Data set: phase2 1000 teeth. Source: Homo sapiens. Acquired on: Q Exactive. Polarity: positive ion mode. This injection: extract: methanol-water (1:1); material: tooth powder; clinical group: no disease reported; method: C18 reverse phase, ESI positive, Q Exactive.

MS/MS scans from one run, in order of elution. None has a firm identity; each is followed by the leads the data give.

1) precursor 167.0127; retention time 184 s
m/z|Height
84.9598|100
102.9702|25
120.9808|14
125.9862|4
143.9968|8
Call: Reads as inorganic or metal-containing ion. (p = 0.80)

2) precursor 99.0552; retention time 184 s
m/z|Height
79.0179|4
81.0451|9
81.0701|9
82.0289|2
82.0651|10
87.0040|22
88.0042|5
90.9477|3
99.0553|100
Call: Ion C4H7N2O+, likely [M+H]+ of C4H6N2O; structure open.

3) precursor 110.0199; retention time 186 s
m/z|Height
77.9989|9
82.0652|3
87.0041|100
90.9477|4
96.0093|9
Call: Reads as magnesium adduct ion (MgC2H4N3O+). A better scan would help confirm this. (p = 0.90)

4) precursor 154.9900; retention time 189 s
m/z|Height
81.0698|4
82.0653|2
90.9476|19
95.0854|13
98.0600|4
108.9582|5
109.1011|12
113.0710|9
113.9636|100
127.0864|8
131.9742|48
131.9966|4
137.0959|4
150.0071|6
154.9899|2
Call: Reads as inorganic or metal-containing ion. (p = 0.80)

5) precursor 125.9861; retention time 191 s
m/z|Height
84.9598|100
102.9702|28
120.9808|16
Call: Reads as calcium adduct ion (CaC3H4NO2+). (p = 0.65)

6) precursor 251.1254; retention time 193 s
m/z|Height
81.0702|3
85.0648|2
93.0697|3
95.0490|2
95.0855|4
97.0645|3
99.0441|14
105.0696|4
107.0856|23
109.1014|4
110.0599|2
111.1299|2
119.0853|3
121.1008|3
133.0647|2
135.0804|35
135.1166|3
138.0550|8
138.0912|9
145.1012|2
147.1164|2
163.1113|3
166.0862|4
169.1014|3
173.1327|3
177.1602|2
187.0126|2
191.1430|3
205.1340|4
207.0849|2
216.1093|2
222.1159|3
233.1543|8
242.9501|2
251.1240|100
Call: Ion formula probably C12H20NaO4+. A better scan would help confirm this. (p = 0.69).
Fragment ions: 251.1240: C12H20NaO4+ (precursor) | 163.1113: C11H15O+ loss of CH5NaO3 | 147.1164: C11H15+ | 145.1012: C11H13+ | 135.1166: C10H15+ | 135.0804: C9H11O+ | 133.0647: C9H9O+ | 121.1008: C9H13+ | 119.0853: C9H11+ | 109.1014: C8H13+ | 107.0856: C8H11+ | 105.0696: C8H9+ | 99.0441: C5H7O2+ | 97.0645: C6H9O+ | 95.0855: C7H11+ | 95.0490: C6H7O+ | 93.0697: C7H9+ | 85.0648: C5H9O+ | 81.0702: C6H9+

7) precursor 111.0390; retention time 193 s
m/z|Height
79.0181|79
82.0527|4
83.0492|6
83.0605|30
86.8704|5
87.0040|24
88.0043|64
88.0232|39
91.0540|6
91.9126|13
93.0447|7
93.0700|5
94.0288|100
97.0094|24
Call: Formula: undetermined. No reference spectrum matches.

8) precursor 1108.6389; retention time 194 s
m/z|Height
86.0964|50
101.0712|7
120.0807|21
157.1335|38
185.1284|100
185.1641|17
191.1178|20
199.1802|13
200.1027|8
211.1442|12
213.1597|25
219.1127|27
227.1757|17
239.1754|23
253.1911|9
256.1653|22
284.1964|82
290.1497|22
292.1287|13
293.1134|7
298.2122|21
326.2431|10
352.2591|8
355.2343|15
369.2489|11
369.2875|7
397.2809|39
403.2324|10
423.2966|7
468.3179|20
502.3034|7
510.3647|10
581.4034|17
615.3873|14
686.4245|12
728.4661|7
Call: By mass alone: 157.1335 C8H17N2O+, 120.0807 C8H10N+, 101.0712 C4H9N2O+, 86.0964 C5H12N+. Commonly read as 120.0807 (phenylalanine immonium), 86.0964 (leucine or isoleucine immonium), though other structures fit. Formula: undetermined. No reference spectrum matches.

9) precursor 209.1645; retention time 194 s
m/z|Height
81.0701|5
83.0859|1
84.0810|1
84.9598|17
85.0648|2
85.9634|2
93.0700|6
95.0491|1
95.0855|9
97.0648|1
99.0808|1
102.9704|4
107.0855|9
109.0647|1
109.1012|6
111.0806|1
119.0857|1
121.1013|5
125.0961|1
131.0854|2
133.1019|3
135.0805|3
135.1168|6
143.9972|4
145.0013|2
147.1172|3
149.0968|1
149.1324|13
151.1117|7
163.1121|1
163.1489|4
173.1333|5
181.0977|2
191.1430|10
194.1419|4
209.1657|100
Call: Ion C12H21N2O+, likely [M+H]+ of C12H20N2O; structure open. (p = 0.76).
Fragment ions: 209.1657: C12H21N2O+ (precursor) | 194.1419: C11H18N2O+• | 163.1121: C11H15O+ loss of CH6N2 | 151.1117: C10H15O+ loss of C2H6N2 | 149.1324: C11H17+ loss of CH4N2O | 149.0968: C10H13O+ loss of C2H8N2 | 147.1172: C11H15+ loss of CH6N2O | 135.1168: C10H15+ loss of C2H6N2O | 135.0805: C9H11O+ loss of C3H10N2 | 133.1019: C10H13+ loss of C2H8N2O | 131.0854: C10H11+ loss of C2H10N2O | 125.0961: C8H13O+ loss of C4H8N2 | 121.1013: C9H13+ loss of C3H8N2O | 119.0857: C9H11+ loss of C3H10N2O | 111.0806: C7H11O+ loss of C5H10N2 | 109.1012: C8H13+ | 109.0647: C7H9O+ | 107.0855: C8H11+ | 99.0808: C6H11O+ | 97.0648: C6H9O+ | 95.0855: C7H11+ | 95.0491: C6H7O+ | 93.0700: C7H9+ | 85.0648: C5H9O+ | 84.0810: C5H10N+ | 83.0859: C6H11+ | 81.0701: C6H9+

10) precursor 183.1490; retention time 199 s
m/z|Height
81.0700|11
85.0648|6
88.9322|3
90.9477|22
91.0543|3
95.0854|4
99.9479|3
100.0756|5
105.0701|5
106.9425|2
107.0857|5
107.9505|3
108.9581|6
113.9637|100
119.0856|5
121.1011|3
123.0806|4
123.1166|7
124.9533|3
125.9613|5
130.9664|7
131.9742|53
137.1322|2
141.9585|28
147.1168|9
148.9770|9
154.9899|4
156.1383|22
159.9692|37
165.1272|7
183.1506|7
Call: Ion formula probably C10H19N2O+. Another ion of the same compound would help confirm this. Much of the strong signal is not assigned to this ion.

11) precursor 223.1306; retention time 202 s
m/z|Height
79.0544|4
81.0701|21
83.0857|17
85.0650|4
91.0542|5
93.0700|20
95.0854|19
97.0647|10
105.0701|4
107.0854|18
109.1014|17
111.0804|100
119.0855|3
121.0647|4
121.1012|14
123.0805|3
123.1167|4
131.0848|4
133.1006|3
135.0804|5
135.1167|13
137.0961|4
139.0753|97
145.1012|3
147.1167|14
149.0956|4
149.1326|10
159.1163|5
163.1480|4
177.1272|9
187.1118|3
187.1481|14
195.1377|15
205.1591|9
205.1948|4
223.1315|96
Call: By mass alone: 159.1163 C12H15+, 111.0804 C7H11O+, 109.1014 C8H13+, 97.0647 C6H9O+, 95.0854 C7H11+, 83.0857 C6H11+, 81.0701 C6H9+. Formula: undetermined. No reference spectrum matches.

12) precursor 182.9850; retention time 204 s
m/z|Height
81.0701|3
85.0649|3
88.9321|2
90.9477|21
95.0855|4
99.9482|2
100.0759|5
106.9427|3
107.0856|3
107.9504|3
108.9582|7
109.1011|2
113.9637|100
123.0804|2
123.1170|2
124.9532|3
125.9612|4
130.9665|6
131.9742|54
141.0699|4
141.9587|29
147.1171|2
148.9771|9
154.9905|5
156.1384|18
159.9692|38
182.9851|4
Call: Reads as inorganic or metal-containing ion. (p = 0.80)

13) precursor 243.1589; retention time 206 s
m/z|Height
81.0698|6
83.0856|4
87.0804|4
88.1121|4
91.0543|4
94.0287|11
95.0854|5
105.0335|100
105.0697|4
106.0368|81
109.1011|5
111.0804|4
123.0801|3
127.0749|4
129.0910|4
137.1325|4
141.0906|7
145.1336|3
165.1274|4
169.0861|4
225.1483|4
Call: Ion C13H23O4+, likely [M+H]+ of C13H22O4; structure open. (p = 0.76).
Fragment ions: 169.0861: C9H13O3+ loss of C4H10O | 141.0906: C8H13O2+ | 111.0804: C7H11O+ | 109.1011: C8H13+ | 105.0697: C8H9+ | 105.0335: C7H5O+ | 95.0854: C7H11+ | 91.0543: C7H7+ | 87.0804: C5H11O+ | 81.0698: C6H9+

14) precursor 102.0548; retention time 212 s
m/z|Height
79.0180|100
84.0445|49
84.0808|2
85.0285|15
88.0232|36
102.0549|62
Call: Ion C4H8NO2+, likely [M+H]+ of C4H7NO2; structure open.

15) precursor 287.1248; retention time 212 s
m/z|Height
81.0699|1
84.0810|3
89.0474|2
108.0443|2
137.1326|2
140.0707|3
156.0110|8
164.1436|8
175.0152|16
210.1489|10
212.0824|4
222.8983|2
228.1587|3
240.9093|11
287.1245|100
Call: By mass alone: 140.0707 C7H10NO2+, 137.1326 C10H17+, 108.0443 C6H6NO+, 84.0810 C5H10N+, 81.0699 C6H9+. Commonly read as 84.0810 (lysine or pipecolate immonium), though other structures fit. Formula: undetermined. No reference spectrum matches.

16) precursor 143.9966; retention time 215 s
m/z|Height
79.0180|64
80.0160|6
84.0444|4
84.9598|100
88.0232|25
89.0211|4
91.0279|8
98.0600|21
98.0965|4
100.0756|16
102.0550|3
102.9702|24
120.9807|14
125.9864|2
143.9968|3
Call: Reads as calcium adduct ion (CaC3H6NO3+). (p = 0.58)
